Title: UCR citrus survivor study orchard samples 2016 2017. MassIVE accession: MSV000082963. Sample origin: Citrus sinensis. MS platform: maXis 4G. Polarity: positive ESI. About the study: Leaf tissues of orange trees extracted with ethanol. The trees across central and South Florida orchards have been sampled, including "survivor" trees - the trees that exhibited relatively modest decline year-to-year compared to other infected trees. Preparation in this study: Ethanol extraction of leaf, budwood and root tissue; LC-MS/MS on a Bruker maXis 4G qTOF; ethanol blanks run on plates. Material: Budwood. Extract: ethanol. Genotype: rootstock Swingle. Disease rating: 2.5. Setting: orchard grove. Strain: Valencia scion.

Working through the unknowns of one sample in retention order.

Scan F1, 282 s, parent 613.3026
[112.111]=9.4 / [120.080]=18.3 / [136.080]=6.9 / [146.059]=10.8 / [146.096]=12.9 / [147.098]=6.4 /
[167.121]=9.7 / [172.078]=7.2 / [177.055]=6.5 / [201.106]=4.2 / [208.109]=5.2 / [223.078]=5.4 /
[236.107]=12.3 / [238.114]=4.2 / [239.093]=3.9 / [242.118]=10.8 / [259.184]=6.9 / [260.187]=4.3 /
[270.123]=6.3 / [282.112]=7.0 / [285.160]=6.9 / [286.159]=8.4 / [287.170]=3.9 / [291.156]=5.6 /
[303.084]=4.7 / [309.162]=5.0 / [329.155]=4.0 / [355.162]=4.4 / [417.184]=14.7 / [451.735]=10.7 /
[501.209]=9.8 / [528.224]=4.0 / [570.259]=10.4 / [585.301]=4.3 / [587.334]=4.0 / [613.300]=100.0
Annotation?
Best ion formula, uncertain: C35H41N4O6+. A better scan would help confirm this.
Peak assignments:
- 613.300: precursor
- 570.259: C33H36N3O6+ loss of C2H5N
- 355.162: C15H23N4O6+
- 329.155: C23H21O2+
- 291.156: C12H23N2O6+
- 287.170: C12H23N4O4+
- 286.159: C21H20N+
- 285.160: C17H21N2O2+
- 282.112: C17H16NO3+
- 270.123: C15H16N3O2+
- 260.187: C13H26NO4+
- 242.118: C15H16NO2+
- 236.107: C16H14NO+
- 208.109: C10H14N3O2+
- 177.055: C10H9O3+
- 146.096: C10H12N+
- 120.080: C8H10N+

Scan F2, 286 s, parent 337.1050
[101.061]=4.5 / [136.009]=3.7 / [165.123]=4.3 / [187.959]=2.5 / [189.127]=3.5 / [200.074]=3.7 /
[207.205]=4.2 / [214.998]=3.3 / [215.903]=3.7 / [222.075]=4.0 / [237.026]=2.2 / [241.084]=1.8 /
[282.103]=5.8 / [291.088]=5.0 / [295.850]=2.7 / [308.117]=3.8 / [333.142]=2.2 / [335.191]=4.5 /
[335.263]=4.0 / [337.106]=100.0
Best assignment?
Best ion formula, uncertain: C18H18NaO5+. Another ion of the same compound would help confirm this.

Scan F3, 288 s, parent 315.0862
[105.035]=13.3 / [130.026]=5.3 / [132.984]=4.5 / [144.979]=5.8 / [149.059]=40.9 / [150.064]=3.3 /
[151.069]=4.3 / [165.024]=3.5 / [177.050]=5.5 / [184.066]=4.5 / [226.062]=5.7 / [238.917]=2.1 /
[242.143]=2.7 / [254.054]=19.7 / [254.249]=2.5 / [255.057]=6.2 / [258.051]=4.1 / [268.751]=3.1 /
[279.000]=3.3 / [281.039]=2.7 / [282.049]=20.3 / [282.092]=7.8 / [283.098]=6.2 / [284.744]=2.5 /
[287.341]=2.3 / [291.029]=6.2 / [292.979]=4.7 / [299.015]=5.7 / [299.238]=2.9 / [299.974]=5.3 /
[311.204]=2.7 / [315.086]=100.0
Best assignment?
Likely formula C17H14O6 ([M+H]+, ion C17H15O6+).

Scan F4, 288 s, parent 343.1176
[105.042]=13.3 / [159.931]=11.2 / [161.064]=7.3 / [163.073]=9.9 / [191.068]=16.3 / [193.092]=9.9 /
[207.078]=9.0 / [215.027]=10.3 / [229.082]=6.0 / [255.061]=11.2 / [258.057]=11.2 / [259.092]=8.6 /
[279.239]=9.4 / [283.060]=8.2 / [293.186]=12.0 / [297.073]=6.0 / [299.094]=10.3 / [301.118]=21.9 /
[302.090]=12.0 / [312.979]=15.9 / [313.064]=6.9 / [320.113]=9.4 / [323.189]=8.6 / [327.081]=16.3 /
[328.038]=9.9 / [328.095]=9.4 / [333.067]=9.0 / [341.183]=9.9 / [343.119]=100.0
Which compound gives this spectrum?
The ion is C19H19O6+. A better scan would help confirm this. Some main peaks are unassigned, so the spectrum may be mixed.

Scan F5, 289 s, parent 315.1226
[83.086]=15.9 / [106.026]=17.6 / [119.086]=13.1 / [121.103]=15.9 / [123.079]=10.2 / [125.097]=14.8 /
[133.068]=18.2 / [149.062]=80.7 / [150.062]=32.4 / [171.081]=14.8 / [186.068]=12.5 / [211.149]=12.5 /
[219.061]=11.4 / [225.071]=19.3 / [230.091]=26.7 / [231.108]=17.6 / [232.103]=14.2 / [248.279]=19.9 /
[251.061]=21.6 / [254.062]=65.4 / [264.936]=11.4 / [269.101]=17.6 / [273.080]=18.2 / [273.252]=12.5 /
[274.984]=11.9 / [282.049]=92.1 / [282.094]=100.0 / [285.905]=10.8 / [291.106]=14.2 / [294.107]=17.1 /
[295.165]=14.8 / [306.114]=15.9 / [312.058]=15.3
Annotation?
Best ion formula, uncertain: C18H19O5+. A better scan would help confirm this. Some main peaks are unassigned, so the spectrum may be mixed.

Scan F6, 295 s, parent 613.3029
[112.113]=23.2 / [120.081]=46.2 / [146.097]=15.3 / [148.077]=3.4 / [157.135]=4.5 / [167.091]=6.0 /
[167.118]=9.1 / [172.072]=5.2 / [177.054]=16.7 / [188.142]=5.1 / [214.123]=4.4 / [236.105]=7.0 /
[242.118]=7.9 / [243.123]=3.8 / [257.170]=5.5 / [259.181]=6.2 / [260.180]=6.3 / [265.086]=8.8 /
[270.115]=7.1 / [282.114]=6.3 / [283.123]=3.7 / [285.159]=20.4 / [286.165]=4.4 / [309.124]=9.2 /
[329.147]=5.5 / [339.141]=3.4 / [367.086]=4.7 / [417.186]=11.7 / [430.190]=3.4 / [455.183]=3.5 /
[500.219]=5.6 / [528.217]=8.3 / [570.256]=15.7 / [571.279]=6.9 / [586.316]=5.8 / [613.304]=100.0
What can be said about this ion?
Likely formula C35H40N4O6 ([M+H]+, ion C35H41N4O6+).
Peak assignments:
- 613.304: precursor
- 571.279: C34H39N2O6+ loss of CH2N2
- 570.256: C33H36N3O6+ loss of C2H5N
- 455.183: C29H27O5+
- 417.186: C30H25O2+
- 367.086: C21H11N4O3+
- 339.141: C24H19O2+
- 309.124: C18H17N2O3+
- 286.165: C14H24NO5+
- 283.123: C20H15N2+
- 282.114: C17H16NO3+
- 265.086: C17H13O3+
- 259.181: C16H23N2O+
- 242.118: C15H16NO2+
- 214.123: C14H16NO+
- 188.142: C13H18N+
- 172.072: C6H10N3O3+
- 167.118: C9H15N2O+
- 157.135: C8H17N2O+
- 148.077: C9H10NO+
- 146.097: C10H12N+
- 120.081: C8H10N+
- 112.113: C7H14N+

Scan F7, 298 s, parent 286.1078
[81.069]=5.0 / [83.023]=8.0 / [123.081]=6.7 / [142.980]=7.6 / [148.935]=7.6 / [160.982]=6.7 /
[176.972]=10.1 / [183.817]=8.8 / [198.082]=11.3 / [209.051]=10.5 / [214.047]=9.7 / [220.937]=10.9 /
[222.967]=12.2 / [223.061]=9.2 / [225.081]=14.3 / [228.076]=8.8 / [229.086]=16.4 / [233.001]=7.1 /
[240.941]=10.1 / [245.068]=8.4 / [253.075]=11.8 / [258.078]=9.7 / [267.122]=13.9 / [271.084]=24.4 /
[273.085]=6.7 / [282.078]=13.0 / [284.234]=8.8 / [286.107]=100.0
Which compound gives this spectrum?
Likely formula C16H15NO4 ([M+H]+, ion C16H16NO4+).

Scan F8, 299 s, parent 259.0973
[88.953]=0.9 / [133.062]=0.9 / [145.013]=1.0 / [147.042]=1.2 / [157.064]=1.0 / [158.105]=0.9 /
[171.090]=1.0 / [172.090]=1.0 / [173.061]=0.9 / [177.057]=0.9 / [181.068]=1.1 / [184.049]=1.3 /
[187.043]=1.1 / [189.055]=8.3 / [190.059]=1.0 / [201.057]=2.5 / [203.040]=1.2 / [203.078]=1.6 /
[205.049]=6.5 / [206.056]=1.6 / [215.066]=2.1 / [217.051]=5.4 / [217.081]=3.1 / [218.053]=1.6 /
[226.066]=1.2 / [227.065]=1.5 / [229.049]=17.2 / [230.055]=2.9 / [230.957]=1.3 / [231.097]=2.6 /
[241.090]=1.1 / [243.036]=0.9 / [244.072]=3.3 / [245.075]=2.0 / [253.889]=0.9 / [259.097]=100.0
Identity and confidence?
[M+H]+ of C15H14O4; a weak lead is Xanthoxyletin, COc1c2c(cc3oc(=O)ccc13)OC(C)(C)C=C2 or something close to it. A better scan would help confirm this.
Ranked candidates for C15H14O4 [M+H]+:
- Xanthoxyletin, COc1c2c(cc3oc(=O)ccc13)OC(C)(C)C=C2 (0.09)
- 4-methoxy-8,8-dimethylpyrano[2,3-f]chromen-2-one, COc1cc(=O)oc2c3c(ccc12)OC(C)(C)C=C3 (0.09)
- 5-Methoxyseselin, COc1cc2c(c3oc(=O)ccc13)C=CC(C)(C)O2 (0.07)
- Luvangetin, COc1c2c(cc3ccc(=O)oc13)C=CC(C)(C)O2 (0.07)
- none of these (0.68)
Peak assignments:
- 259.097: precursor
- 229.049: C13H9O4+ loss of C2H6
- 217.051: C12H9O4+ loss of C3H6
- 205.049: C11H9O4+ loss of C4H6
- 189.055: C11H9O3+ loss of C4H6O
- 173.061: C11H9O2+ loss of C4H6O2
- 157.064: C11H9O+

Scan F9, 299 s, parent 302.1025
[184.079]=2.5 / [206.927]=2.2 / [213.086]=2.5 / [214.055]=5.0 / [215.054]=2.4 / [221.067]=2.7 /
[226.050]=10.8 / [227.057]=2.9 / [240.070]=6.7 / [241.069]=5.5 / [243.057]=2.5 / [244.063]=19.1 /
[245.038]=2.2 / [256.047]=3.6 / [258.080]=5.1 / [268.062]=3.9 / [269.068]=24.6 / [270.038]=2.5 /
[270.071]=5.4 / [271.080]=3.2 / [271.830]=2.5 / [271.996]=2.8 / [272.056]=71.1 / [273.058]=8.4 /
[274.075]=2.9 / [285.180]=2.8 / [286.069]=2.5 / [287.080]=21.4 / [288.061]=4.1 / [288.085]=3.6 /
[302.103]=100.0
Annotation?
Likely formula C16H15NO5 ([M+H]+, ion C16H16NO5+). A better scan would help confirm this.
Ranked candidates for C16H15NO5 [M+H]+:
- 1,5-dihydroxy-2,3-dimethoxy-10-methyl-9-acridone, COc1cc2c(c(O)c1OC)c(=O)c1cccc(O)c1n2C (0.16)
- Citrusinine I, COc1cc(O)c2c(=O)c3cccc(O)c3n(C)c2c1OC (0.07)
- none of these (0.77)
Peak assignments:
- 302.103: precursor
- 272.056: C14H10NO5+ loss of C2H6
- 268.062: C15H10NO4+ loss of CH6O
- 226.050: C13H8NO3+ loss of C3H8O2

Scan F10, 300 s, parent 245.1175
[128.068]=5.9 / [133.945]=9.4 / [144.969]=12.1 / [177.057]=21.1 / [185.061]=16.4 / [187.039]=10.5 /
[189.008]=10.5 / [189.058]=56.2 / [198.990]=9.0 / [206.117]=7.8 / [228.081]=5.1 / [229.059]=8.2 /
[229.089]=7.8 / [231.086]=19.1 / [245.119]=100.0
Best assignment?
The ion is C15H17O3+. A better scan would help confirm this.

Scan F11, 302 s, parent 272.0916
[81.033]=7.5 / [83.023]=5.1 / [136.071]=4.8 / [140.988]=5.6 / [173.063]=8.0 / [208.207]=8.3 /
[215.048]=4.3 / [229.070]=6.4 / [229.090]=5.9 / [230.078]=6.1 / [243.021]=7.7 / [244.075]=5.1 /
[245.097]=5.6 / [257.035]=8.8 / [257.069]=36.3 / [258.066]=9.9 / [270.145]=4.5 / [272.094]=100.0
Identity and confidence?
Best ion formula, uncertain: C15H14NO4+.

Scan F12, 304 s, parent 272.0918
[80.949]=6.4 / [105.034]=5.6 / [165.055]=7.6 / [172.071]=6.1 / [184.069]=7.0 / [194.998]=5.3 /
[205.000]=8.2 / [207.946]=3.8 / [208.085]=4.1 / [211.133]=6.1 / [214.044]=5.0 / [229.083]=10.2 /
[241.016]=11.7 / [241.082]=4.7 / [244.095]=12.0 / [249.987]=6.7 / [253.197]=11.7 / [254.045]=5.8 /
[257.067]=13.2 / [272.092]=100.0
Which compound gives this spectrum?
Best ion formula, uncertain: C15H14NO4+.

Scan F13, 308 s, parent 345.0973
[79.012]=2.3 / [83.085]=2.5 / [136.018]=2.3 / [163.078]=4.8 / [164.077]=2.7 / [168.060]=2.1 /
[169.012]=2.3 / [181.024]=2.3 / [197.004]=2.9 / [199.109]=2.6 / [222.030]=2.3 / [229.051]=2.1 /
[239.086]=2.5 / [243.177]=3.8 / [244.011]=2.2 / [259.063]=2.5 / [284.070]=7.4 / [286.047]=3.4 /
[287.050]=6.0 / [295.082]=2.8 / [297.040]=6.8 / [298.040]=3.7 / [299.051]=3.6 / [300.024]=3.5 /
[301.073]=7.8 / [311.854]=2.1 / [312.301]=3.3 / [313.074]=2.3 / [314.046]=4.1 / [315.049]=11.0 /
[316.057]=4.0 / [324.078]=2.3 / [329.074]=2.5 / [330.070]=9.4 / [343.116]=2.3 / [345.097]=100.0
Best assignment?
Likely formula C18H16O7 ([M+H]+, ion C18H17O7+).

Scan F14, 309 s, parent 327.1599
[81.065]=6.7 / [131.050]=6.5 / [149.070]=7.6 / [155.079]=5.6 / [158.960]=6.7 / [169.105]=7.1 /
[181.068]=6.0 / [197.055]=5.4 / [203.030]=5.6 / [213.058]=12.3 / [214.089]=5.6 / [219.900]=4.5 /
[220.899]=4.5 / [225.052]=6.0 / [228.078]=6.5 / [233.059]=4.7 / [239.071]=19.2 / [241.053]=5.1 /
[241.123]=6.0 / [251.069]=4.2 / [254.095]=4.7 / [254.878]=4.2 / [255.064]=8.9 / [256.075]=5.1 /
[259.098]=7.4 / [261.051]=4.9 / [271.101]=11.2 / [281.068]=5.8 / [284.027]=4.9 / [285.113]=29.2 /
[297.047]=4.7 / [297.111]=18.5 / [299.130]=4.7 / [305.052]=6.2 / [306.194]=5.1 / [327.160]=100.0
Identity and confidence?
The ion is C20H23O4+.

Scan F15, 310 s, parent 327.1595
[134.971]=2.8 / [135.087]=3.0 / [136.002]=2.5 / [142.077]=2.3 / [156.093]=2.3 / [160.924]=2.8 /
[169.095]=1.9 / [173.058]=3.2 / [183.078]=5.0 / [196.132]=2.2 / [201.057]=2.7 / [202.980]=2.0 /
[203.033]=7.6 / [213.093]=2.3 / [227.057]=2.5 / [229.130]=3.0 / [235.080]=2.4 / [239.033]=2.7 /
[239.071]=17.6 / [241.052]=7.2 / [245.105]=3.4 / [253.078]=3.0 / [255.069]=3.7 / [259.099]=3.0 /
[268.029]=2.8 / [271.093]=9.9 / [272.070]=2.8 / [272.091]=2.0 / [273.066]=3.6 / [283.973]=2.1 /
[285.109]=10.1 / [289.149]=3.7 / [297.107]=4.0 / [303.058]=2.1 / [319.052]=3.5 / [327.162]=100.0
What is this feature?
Best ion formula, uncertain: C20H23O4+.

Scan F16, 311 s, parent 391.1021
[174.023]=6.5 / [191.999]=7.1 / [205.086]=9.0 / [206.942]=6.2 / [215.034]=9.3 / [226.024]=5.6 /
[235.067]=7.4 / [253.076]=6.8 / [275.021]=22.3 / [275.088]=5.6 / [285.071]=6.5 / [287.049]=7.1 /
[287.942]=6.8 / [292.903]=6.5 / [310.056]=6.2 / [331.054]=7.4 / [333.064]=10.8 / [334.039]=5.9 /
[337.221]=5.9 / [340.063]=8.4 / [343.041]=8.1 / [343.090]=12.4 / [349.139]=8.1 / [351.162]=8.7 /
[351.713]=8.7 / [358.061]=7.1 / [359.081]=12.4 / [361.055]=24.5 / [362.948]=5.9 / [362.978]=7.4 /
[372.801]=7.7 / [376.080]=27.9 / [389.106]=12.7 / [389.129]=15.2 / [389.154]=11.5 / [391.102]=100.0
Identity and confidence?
Likely formula C19H18O9 ([M+H]+, ion C19H19O9+).
